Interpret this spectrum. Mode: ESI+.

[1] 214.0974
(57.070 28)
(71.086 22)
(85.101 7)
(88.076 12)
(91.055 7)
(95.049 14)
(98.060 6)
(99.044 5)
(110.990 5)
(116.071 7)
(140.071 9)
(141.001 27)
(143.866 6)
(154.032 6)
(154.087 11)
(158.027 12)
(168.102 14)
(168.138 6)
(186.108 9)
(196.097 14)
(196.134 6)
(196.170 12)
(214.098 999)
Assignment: By mass alone: 98.060 C5H8NO+, 91.055 C7H7+, 88.076 C4H10NO+, 85.101 C6H13+, 71.086 C5H11+, 57.070 C4H9+. Commonly read as 91.055 (benzyl or tropylium), though other structures fit. Eluted at 533 s.

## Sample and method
Instrument: Q Exactive HF
This injection: method: LC-HRMS Q Exactive HF, positive mode; extract: solid-phase extraction (HLB disk), acetonitrile/water 10:90; material: river surface water; setting: river, Luxembourg monitoring
Data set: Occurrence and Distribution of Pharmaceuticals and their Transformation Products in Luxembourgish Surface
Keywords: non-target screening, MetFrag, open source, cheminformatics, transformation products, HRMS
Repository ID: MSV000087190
